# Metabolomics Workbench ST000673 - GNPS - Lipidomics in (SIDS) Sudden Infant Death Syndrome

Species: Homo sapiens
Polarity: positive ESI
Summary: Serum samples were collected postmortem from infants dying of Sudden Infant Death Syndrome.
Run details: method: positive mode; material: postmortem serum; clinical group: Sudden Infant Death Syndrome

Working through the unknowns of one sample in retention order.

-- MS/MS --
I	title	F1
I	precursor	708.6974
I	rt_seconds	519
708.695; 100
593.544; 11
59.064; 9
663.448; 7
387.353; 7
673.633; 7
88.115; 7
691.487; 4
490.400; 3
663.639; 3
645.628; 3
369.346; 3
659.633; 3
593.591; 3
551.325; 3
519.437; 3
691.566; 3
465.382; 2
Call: Precursor loses C2H7N to 663.639.

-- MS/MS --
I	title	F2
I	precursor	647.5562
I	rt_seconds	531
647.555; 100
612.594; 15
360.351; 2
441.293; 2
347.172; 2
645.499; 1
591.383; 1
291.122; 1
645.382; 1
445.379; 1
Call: Ion formula probably C39H76NaO5+.

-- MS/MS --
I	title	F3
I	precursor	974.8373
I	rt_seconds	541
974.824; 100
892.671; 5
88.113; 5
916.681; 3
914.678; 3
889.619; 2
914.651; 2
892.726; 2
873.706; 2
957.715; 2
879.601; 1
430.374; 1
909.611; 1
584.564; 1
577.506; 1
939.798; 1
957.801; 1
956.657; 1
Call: Ion formula probably C60H112NO8+.

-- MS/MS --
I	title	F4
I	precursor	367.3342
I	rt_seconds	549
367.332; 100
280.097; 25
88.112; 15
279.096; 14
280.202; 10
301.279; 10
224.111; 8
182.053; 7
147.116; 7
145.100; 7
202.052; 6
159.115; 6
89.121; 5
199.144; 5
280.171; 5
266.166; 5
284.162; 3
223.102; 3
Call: Low-mass fragments fit 147.116 C11H15+, 88.112 C5H14N+.

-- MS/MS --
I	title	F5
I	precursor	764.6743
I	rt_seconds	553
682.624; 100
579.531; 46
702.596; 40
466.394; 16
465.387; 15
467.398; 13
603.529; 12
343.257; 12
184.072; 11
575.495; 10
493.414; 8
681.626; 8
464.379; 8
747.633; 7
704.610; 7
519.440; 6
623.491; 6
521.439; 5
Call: Ion formula probably C47H90NO6+.
Annotated peaks: 184.072 = C9H12O4+• | 519.440 = C33H59O4+ | 579.531 = C37H71O4+ (loss of C10H19NO2) | 682.624 = C46H82O3+•

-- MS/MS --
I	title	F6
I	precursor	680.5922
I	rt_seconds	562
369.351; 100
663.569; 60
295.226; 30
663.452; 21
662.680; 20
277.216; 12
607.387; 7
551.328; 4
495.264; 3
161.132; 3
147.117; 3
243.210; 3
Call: [M+NH4]+ of C45H74O3; a weak lead is CCCc1oc(CCCCCCCCC(=O)OC2CCC3(C)C(=CCC4C3CCC3(C)C(C(C)CCCC(C)C)CCC43)C2)c(C)c1C or something close to it. Class: Steroids and steroid derivatives. Confidence 0.53.
Structure candidates for C45H74O3 [M+NH4]+, most likely first: CCCCCc1oc(CCCCCCC(=O)OC2CCC3(C)C(=CCC4C3CCC3(C)C(C(C)CCCC(C)C)CCC43)C2)c(C)c1C 14% | CCCc1oc(CCCCCCCCC(=O)OC2CCC3(C)C(=CCC4C3CCC3(C)C(C(C)CCCC(C)C)CCC43)C2)c(C)c1C 10% | not listed 76%
Annotated peaks: 277.216 = C18H29O2+ | 295.226 = C18H31O3+ | 369.351 = C27H45+ | 663.569 = C45H75O3+ (loss of NH3)

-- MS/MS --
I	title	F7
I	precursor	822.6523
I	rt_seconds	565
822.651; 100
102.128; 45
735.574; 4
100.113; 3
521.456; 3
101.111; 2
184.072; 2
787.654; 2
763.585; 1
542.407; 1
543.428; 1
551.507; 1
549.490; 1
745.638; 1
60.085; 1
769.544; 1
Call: Low-mass fragments fit 102.128 C6H16N+, 100.113 C6H14N+.

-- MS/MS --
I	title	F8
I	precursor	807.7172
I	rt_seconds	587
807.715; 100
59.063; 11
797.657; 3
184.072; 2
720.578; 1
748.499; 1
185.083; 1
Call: Ion formula probably C49H95N2O6+. Another ion of the same compound would help confirm this.

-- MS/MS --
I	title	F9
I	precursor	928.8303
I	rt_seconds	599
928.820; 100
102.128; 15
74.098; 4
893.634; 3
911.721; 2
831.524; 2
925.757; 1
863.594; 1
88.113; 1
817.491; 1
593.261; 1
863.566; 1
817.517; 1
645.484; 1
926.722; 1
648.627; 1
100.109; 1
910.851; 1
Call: Ion formula probably C59H110NO6+. The call may need more than this one scan. Confidence 0.68.
Annotated peaks: 648.627 = C42H82NO3+

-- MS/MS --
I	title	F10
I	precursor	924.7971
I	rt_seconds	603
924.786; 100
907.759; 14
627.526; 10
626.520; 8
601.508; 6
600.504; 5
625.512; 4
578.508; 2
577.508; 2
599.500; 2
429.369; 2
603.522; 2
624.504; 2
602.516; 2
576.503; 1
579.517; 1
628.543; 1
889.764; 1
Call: Ion formula probably C59H106NO6+.

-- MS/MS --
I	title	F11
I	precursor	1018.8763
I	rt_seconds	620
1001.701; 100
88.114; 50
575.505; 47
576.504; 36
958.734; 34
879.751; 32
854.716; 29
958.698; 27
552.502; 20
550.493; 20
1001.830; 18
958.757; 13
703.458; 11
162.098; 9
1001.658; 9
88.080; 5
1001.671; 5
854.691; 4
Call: Ion formula probably C66H116NO6+.

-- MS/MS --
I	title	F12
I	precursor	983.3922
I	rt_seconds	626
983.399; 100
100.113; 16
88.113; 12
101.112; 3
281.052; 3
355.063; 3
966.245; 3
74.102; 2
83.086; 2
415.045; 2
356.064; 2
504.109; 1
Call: Low-mass fragments fit 100.113 C6H14N+, 83.086 C6H11+.

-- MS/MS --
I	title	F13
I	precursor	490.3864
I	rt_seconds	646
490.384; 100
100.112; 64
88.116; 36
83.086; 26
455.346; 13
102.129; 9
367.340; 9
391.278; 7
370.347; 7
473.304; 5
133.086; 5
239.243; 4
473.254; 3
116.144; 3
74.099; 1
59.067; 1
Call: Low-mass fragments fit 100.112 C6H14N+, 83.086 C6H11+.

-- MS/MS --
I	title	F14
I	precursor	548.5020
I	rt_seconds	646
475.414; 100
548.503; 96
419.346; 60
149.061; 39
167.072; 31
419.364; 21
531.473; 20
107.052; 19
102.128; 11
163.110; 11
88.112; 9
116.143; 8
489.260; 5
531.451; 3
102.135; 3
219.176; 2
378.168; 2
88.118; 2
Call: Low-mass fragments fit 116.143 C7H18N+, 102.128 C6H16N+, 88.112 C5H14N+.

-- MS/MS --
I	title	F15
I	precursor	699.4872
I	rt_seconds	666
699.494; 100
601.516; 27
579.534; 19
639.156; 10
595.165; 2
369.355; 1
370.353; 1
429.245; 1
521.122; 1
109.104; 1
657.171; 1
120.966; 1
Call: Ion C37H73NaO8P+, likely [M+Na]+ of C37H73O8P; structure open. Class: Glycerophospholipids. Confidence 0.81.
Annotated peaks: 579.534 = C35H72NaO4+ (loss of C2HO4P) | 601.516 = C37H70NaO4+ (loss of H3PO4) | 699.494 = precursor
